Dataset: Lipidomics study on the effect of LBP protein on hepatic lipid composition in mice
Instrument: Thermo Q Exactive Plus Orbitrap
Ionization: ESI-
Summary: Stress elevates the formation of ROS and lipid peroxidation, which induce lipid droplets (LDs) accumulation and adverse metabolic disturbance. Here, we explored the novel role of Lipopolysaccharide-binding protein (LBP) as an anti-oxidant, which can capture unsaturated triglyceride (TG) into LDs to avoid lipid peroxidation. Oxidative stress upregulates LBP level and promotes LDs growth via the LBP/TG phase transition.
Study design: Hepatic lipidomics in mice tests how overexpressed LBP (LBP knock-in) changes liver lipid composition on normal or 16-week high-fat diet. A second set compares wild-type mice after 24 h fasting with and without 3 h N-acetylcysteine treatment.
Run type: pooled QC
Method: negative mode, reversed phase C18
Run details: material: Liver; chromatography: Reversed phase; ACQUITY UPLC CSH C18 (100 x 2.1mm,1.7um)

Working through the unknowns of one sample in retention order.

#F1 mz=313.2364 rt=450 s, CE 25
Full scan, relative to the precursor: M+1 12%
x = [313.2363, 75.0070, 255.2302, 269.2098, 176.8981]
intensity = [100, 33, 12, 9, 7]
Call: Tentative composition C18H33O4-.

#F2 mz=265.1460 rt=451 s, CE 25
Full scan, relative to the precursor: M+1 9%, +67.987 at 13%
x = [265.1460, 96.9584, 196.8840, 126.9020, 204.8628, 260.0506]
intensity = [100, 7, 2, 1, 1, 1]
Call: Reads as inorganic or metal-containing ion. A better scan would help confirm this. (p = 0.78)

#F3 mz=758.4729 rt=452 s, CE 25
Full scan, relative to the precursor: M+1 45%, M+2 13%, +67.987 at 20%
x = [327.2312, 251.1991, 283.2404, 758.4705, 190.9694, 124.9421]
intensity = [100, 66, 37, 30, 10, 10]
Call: Likely the lipid PE 38:8 (C43H70NO8P, [M-H]-). (p = 0.82).
Peaks:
251.1991 = C16H27O2-
283.2404 = C21H31-
327.2312 = C22H31O2-
758.4705 = precursor

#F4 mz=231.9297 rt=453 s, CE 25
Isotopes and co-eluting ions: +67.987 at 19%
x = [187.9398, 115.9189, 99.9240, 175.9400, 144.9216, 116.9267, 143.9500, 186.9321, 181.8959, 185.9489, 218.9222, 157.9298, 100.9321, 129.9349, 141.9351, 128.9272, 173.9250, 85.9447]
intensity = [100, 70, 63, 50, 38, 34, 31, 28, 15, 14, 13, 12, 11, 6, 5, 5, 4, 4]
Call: Reads as inorganic or metal-containing ion. (p = 0.80)

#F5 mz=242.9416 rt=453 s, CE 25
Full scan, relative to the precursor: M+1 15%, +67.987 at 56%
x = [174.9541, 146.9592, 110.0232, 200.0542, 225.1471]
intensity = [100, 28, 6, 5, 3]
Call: Reads as inorganic or metal-containing ion. A better scan would help confirm this. (p = 0.78)

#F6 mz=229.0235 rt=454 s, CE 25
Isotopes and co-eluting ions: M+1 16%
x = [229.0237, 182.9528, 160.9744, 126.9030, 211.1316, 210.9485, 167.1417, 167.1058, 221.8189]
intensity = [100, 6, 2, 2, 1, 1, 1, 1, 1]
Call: Reads as inorganic or metal-containing ion. (p = 0.80)

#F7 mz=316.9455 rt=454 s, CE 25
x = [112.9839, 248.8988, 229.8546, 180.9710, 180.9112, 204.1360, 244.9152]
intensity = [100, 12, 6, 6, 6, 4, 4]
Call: Reads as inorganic or metal-containing ion. (p = 0.80) The spectrum may be mixed.

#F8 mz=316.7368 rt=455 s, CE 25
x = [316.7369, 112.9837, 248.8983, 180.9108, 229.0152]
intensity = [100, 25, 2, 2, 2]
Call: Reads as inorganic or metal-containing ion. (p = 0.80)

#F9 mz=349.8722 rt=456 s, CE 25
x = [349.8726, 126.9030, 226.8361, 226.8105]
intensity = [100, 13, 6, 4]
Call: Reads as inorganic or metal-containing ion. A better scan would help confirm this. (p = 0.78)

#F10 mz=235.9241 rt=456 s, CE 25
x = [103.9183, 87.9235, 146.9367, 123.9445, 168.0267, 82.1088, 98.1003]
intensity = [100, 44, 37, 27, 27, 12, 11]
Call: Reads as inorganic or metal-containing ion. (p = 0.80)

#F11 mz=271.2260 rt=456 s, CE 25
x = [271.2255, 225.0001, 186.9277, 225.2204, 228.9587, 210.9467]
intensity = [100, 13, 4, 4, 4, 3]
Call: Tentative composition C16H31O3-.

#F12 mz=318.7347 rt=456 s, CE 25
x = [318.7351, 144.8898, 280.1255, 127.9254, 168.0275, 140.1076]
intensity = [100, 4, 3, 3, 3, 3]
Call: Reads as inorganic or metal-containing ion. A better scan would help confirm this. (p = 0.78)

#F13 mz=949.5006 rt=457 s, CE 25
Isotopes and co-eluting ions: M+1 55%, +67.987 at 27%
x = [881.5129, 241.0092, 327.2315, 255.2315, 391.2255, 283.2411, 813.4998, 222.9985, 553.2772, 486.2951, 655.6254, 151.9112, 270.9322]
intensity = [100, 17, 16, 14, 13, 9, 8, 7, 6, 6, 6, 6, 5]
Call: Likely the lipid PI 38:6 (C47H79O13P, [M-H+HCOONa]-). Another ion of the same compound would help confirm this. (p = 0.80).
Peaks:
255.2315 = C16H31O2-
283.2411 = C21H31-
391.2255 = C26H31O3-
553.2772 = C32H41O8-
881.5129 = C47H78O13P- loss of CHNaO2

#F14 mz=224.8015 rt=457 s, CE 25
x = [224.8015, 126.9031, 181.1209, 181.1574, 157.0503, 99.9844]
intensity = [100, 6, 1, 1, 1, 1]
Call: Reads as inorganic or metal-containing ion. A better scan would help confirm this. (p = 0.78) The spectrum may be mixed.

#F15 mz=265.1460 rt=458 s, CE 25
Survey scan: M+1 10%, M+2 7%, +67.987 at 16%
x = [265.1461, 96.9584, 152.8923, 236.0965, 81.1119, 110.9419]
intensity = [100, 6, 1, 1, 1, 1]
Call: Reads as inorganic or metal-containing ion. A better scan would help confirm this. (p = 0.78)

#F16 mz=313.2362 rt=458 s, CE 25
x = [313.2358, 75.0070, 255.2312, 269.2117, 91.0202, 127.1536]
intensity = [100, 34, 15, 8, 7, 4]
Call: Tentative composition C18H33O4-. A better scan would help confirm this.

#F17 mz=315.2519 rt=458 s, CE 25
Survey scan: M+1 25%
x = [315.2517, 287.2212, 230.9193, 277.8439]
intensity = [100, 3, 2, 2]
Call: Tentative composition C18H35O4-.

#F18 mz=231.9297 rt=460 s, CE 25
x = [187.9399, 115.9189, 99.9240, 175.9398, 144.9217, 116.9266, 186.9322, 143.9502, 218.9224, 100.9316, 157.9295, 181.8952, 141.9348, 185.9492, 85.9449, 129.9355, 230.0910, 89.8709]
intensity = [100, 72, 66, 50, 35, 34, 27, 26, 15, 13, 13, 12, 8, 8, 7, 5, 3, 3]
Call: Reads as inorganic or metal-containing ion. (p = 0.80)

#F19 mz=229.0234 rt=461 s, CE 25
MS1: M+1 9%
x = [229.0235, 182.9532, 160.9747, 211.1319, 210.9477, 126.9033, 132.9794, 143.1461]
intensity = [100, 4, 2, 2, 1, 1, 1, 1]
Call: Reads as inorganic or metal-containing ion. (p = 0.80)

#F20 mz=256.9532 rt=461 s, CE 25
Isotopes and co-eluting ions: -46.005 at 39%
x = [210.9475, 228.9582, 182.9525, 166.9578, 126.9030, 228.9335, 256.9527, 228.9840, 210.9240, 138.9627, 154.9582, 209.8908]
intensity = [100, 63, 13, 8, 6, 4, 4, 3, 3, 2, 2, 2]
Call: Reads as inorganic or metal-containing ion. (p = 0.80)

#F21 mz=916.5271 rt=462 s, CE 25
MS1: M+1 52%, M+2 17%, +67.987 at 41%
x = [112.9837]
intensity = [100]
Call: Ion formula C48H80NNaO12P-; adduct and structure open. Another ion of the same compound would help confirm this. Much of the strong signal is not assigned to this ion.

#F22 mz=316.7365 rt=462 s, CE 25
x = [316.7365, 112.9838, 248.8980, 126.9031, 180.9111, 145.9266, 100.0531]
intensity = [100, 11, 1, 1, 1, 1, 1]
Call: Reads as inorganic or metal-containing ion. (p = 0.80)

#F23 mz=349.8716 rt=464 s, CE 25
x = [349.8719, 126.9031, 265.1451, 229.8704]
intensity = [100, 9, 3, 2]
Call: Reads as inorganic or metal-containing ion. A better scan would help confirm this. (p = 0.78)

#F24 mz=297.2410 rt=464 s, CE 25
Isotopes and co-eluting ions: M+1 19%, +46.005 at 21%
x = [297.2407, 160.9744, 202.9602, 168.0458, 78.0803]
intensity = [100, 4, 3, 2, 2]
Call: Tentative composition C18H33O3-. A better scan would help confirm this.

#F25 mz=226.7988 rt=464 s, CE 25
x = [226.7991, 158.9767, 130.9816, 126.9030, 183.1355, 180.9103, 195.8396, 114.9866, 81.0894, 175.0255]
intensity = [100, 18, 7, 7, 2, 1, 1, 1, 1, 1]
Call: Reads as inorganic or metal-containing ion. (p = 0.80) The spectrum may be mixed.
